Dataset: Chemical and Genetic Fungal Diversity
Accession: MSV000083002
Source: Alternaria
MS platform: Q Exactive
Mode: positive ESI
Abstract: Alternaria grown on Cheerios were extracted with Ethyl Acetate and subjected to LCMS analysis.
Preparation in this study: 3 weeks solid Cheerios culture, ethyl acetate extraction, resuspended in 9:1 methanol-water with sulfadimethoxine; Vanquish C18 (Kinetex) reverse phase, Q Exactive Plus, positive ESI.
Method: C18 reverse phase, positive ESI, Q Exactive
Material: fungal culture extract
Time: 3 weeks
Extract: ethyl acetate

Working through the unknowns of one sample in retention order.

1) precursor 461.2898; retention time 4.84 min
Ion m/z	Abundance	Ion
67.0532	0.075
85.0634	0.316
95.0477	0.078
95.0841	0.052
107.0839	0.050
109.0633	0.044
113.0581	0.276
121.0631	0.043
123.0787	0.101
135.0804	0.044	C9H11O+
145.1011	0.050	C11H13+
159.1169	0.043	C12H15+
161.0962	0.042	C11H13O+
173.0962	0.059	C12H13O+
187.1118	0.044	C13H15O+
201.1275	0.044	C14H17O+
213.1276	0.043	C15H17O+
265.1587	0.158
283.1694	0.169	C19H23O2+
295.2054	0.121	C21H27O+
311.2003	0.176	C21H27O2+
313.2160	0.117	C21H29O2+
329.2113	0.065	C21H29O3+
337.2161	0.131
349.2162	0.048	C24H29O2+
357.2063	0.064	C22H29O4+
367.2266	0.055	C24H31O3+
385.2374	0.076	C24H33O4+
389.2473	0.140	C27H33O2+
407.2578	0.542	C27H35O3+
408.2611	0.094
425.2683	1.000	C27H37O4+
426.2719	0.189
443.2788	0.502	C27H39O5+
444.2827	0.098
461.2896	0.658	C27H41O6+ (precursor)
Interpretation: Ion C27H41O6+, likely [M+H]+ of C27H40O6; structure open. Estimated probability 0.76.

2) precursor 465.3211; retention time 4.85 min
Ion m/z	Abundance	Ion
67.0543	0.165	C5H7+
85.0648	0.748	C5H9O+
95.0491	0.112	C6H7O+
95.0855	0.119	C7H11+
107.0856	0.142	C8H11+
113.0597	0.661	C6H9O2+
121.1011	0.111	C9H13+
123.0804	0.102	C8H11O+
143.0857	0.105	C11H11+
143.1066	0.114	C8H15O2+
147.1168	0.114	C11H15+
159.1168	0.119	C12H15+
169.1011	0.118	C13H13+
171.1168	0.106	C13H15+
173.1324	0.129	C13H17+
209.1325	0.125	C16H17+
251.1794	0.773	C19H23+
267.1744	0.181
268.1778	0.288
269.1900	0.859
270.1935	0.121
281.2262	0.309
287.2003	0.183	C19H27O2+
298.2248	0.108
299.2364	0.245	C21H31O+
375.2678	0.153	C27H35O+
389.2681	0.126	C24H37O4+
393.2783	0.427	C27H37O2+
410.2765	0.184
411.2886	0.487	C27H39O3+
428.2864	0.193
429.2990	0.339	C27H41O4+
446.2976	0.351
447.3095	0.786	C27H43O5+
448.3134	0.112
465.3199	1.000	C27H45O6+ (precursor)
Interpretation: Ion C27H45O6+, likely [M+H]+ of C27H44O6; structure open. Estimated probability 0.82.

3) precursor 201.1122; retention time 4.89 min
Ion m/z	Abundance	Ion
57.0702	0.260	C4H9+
67.0543	0.076	C5H7+
69.0700	0.055	C5H9+
79.0542	0.265	C6H7+
81.0699	0.120	C6H9+
91.0542	0.066	C7H7+
93.0699	0.298	C7H9+
95.0855	0.117	C7H11+
97.0648	0.076	C6H9O+
109.0650	0.051	C7H9O+
109.1012	0.203	C8H13+
119.0855	0.278	C9H11+
121.0648	0.089	C8H9O+
121.1012	0.192	C9H13+
123.0441	0.090	C7H7O2+
123.0803	0.096	C8H11O+
127.0278	0.095
137.0961	0.299	C9H13O+
141.0439	0.077
144.0547	0.096
145.1012	0.082
146.0508	0.123
147.0804	0.260	C10H11O+
148.0518	0.315
153.0910	0.074	C9H13O2+
154.0947	0.090
155.0962	0.218
157.0573	0.622
158.0520	0.063
159.1169	0.084
165.0910	1.000	C10H13O2+
166.0945	0.054
182.1071	0.068
183.1026	0.620
198.0074	0.128
201.1126	0.417	C10H17O4+ (precursor)
Interpretation: Ion C10H17O4+, likely [M+H]+ of C10H16O4; structure open. Estimated probability 0.79.

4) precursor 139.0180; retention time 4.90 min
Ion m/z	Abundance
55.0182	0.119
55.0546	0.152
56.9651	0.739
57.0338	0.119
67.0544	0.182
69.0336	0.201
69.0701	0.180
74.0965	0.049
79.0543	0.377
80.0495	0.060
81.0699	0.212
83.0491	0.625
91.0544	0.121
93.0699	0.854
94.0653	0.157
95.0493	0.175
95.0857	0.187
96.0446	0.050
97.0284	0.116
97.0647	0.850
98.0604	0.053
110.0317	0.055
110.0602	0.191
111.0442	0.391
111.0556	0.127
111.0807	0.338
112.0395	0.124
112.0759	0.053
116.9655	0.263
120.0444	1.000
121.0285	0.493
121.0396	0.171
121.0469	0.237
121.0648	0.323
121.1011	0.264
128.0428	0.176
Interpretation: Probably not a sample metabolite as such: calcium adduct ion, CaC4H7N2O+. A better scan would help confirm this. Estimated probability 0.77.

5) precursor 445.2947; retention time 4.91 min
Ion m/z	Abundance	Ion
85.0636	0.182
95.0479	0.057
95.0843	0.069
113.0597	0.160	C6H9O2+
121.0648	0.081	C8H9O+
123.0803	0.085	C8H11O+
145.1011	0.055	C11H13+
179.1066	0.069	C11H15O2+
267.1742	0.193	C19H23O+
271.2053	0.079	C19H27O+
282.0762	0.056
285.1848	0.139	C19H25O2+
295.2049	0.064	C21H27O+
297.2203	0.061	C21H29O+
310.0703	0.084
313.2160	0.188	C21H29O2+
326.0475	0.098
341.2108	0.066	C22H29O3+
342.0570	0.072
351.2314	0.056	C24H31O2+
353.0782	0.079
369.2418	0.088	C24H33O3+
370.0380	0.075
381.0536	0.073
390.0708	0.060
391.2626	0.215	C27H35O2+
399.0814	0.079
408.2608	0.058
409.2731	1.000	C27H37O3+
410.2768	0.184
426.2716	0.095
427.0589	0.380
427.2836	0.611	C27H39O4+
428.0622	0.086
428.2870	0.125
445.2943	0.581	C27H41O5+ (precursor)
Interpretation: Ion C27H41O5+, likely [M+H]+ of C27H40O5; structure open. Estimated probability 0.85.

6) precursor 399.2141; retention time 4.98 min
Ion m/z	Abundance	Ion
177.0523	0.028
188.0553	0.030
193.0471	0.036	C8H10NaO4+
245.1511	0.710	C14H22NaO2+
246.1546	0.071
399.2138	1.000	C22H32NaO5+ (precursor)
Interpretation: Ion C22H32NaO5+, likely [M+Na]+ of C22H32O5; structure open. Estimated probability 0.76.

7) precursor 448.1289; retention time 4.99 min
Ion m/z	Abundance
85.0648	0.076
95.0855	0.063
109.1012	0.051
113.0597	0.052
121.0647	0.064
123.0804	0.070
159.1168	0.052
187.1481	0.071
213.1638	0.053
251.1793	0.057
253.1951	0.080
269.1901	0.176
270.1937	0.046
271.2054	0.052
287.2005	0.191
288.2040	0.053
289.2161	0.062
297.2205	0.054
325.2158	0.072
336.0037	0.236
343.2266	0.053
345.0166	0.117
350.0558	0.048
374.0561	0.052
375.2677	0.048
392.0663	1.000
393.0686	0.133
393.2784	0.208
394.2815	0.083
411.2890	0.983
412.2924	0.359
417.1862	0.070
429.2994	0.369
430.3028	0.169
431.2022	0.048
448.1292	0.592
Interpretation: Mass differences fit C4H8 to 392.0663. Small ions: 159.1168 C12H15+, 123.0804 C8H11O+, 121.0647 C8H9O+, 113.0597 C6H9O2+, 109.1012 C8H13+, 95.0855 C7H11+, 85.0648 C5H9O+.

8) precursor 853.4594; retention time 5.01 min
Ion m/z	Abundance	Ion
210.0372	0.034
394.1984	0.151	C22H29NNaO4+
438.2245	1.000	C24H33NNaO5+
439.2278	0.139
Interpretation: Ion formula probably C48H66N2NaO10+. Another ion of the same compound would help confirm this. Estimated probability 0.82.

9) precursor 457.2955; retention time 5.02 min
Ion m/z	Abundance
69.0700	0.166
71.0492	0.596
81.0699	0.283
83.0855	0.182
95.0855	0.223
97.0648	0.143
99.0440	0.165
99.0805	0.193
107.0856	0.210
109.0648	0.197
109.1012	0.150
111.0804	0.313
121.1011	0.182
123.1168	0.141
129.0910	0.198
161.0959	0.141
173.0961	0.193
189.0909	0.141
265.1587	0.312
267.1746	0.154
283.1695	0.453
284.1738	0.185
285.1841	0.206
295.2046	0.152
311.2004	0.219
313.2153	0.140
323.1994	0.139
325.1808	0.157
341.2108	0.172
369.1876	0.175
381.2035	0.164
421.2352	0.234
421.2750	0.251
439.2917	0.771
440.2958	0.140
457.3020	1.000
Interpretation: Mass differences fit 2 H2O to 421.2750. Small ions: 129.0910 C7H13O2+, 123.1168 C9H15+, 121.1011 C9H13+, 111.0804 C7H11O+, 109.1012 C8H13+, 109.0648 C7H9O+, 107.0856 C8H11+, 99.0805 C6H11O+, 99.0440 C5H7O2+, 97.0648 C6H9O+, 95.0855 C7H11+, 83.0855 C6H11+, 81.0699 C6H9+, 71.0492 C4H7O+, 69.0700 C5H9+.

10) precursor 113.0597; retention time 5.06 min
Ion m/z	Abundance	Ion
67.0544	0.024
68.0496	0.033
69.0336	0.657	C4H5O+
69.0699	0.032	C5H9+
70.0288	0.040
70.0652	0.035
79.0542	0.039
96.0080	0.028
96.0808	0.084
113.0597	1.000	C6H9O2+ (precursor)
Interpretation: [M+H-H2O]+ of C6H10O3; best candidate, uncertain: (Hydroxyethyl)methacrylate, C=C(C)C(=O)OCCO. Estimated probability 0.67.
Possible structures for C6H10O3 [M+H-H2O]+ (probability): (Hydroxyethyl)methacrylate, C=C(C)C(=O)OCCO 67%; not listed 33%

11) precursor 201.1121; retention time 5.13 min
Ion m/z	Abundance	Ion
57.0702	0.192	C4H9+
67.0544	0.080	C5H7+
79.0542	0.277	C6H7+
81.0699	0.107	C6H9+
91.0542	0.069	C7H7+
93.0699	0.281	C7H9+
95.0855	0.122	C7H11+
97.0284	0.060	C5H5O2+
97.0648	0.070	C6H9O+
109.1012	0.197	C8H13+
119.0855	0.267	C9H11+
121.0648	0.083	C8H9O+
121.1011	0.212	C9H13+
123.0440	0.084	C7H7O2+
123.0804	0.086	C8H11O+
127.0277	0.095
137.0961	0.290	C9H13O+
139.1117	0.052	C9H15O+
141.0439	0.084
144.0546	0.103
145.1013	0.058
146.0506	0.066
147.0803	0.267	C10H11O+
148.0518	0.165
153.0910	0.064	C9H13O2+
154.0950	0.092
155.0965	0.193
157.0576	0.318
158.0521	0.050
159.1168	0.066
165.0910	1.000	C10H13O2+
166.0942	0.068
182.1073	0.070
183.1025	0.612	C10H15O3+
198.0072	0.099
201.1106	0.458	C10H17O4+ (precursor)
Interpretation: Ion C10H17O4+, likely [M+H]+ of C10H16O4; structure open. Estimated probability 0.89.

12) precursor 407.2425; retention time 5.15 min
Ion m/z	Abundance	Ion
74.0600	0.316
81.0699	0.090	C6H9+
95.0491	0.077	C6H7O+
95.0855	0.092	C7H11+
102.0549	0.227
105.0698	0.073	C8H9+
107.0855	0.097	C8H11+
109.1012	0.266	C8H13+
119.0855	0.116	C9H11+
120.0655	1.000
121.1012	0.085	C9H13+
123.0440	0.136	C7H7O2+
133.1011	0.091	C10H13+
141.0547	0.102	C7H9O3+
145.1012	0.099	C11H13+
147.1167	0.117	C11H15+
154.0499	0.063
159.1169	0.079	C12H15+
177.0904	0.065	C11H13O2+
187.1480	0.087	C14H19+
189.1637	0.151	C14H21+
199.1482	0.073	C15H19+
221.1164	0.072	C13H17O3+
243.1379	0.130	C16H19O2+
245.1536	0.164	C16H21O2+
287.1640	0.204	C18H23O3+
288.1672	0.094
289.1796	0.144	C18H25O3+
293.1898	0.068	C21H25O+
311.2002	0.153	C21H27O2+
329.2108	0.459	C21H29O3+
330.2143	0.066
347.2229	0.072
388.2114	0.090
389.2371	0.084
407.2473	0.345	C23H35O6+ (precursor)
Interpretation: Ion C23H35O6+, likely [M+H]+ of C23H34O6; structure open. Estimated probability 0.96.

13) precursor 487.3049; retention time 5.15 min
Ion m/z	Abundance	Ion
69.0699	0.023	C5H9+
81.0699	0.028	C6H9+
85.0649	0.027	C5H9O+
95.0490	0.023	C6H7O+
95.0855	0.030	C7H11+
97.0647	0.023	C6H9O+
107.0855	0.107	C8H11+
111.0806	0.024	C7H11O+
113.0597	0.028	C6H9O2+
121.1012	0.025	C9H13+
123.0804	0.036	C8H11O+
133.1012	0.026	C10H13+
135.1168	0.029	C10H15+
145.1011	0.025	C11H13+
159.1169	0.028	C12H15+
161.0960	0.025	C11H13O+
177.1638	0.054	C13H21+
201.1640	0.037	C15H21+
203.1064	0.027	C13H15O2+
203.1430	0.030	C14H19O+
219.1742	0.071	C15H23O+
267.1745	0.027	C19H23O+
295.2039	0.041
313.2161	0.208	C21H29O2+
314.2198	0.025
341.2107	0.108	C22H29O3+
359.2222	0.024	C22H31O4+
374.1570	0.030
390.0707	0.040
391.2627	0.075	C27H35O2+
409.2734	0.300	C27H37O3+
410.2768	0.048
427.2842	0.058	C27H39O4+
446.1324	0.034
469.2957	0.117	C29H41O5+
487.3038	1.000	C29H43O6+ (precursor)
Interpretation: Composition C29H43O6+; not identified further. A better scan would help confirm this. Estimated probability 0.98.

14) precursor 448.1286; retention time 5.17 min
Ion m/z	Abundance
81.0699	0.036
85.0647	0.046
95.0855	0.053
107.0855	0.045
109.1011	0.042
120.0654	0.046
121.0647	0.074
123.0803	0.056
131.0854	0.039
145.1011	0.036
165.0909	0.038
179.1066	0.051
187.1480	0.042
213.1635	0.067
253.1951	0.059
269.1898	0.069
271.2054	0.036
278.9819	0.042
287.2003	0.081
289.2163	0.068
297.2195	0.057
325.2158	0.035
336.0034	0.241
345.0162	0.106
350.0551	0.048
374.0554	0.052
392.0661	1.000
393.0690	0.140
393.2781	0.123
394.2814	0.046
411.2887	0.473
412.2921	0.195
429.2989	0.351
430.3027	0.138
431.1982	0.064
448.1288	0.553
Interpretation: Mass differences fit C4H8 to 392.0661. Small ions: 123.0803 C8H11O+, 121.0647 C8H9O+, 95.0855 C7H11+.

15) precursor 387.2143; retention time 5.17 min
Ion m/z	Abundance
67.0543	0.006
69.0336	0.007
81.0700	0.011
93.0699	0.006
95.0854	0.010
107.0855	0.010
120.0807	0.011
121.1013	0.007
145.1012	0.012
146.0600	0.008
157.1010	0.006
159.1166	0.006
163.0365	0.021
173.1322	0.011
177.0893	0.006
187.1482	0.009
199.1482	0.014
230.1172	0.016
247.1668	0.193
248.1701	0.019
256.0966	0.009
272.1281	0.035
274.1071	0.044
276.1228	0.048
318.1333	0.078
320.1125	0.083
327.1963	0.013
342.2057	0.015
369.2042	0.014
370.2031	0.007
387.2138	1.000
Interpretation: Composition C21H32NaO5+; not identified further. A better scan would help confirm this.

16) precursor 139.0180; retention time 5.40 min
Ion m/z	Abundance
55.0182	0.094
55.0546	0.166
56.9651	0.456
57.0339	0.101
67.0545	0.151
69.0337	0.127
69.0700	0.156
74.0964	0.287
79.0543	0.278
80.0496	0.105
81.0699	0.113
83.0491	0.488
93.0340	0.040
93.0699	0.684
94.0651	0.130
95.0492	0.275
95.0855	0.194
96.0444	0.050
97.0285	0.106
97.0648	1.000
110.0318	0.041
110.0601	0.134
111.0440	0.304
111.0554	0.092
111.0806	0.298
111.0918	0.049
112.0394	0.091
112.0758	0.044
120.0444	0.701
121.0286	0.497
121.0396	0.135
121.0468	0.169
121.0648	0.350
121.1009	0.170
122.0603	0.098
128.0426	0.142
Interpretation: Probably not a sample metabolite as such: calcium adduct ion, CaC4H7N2O+. A better scan would help confirm this. Estimated probability 0.77.
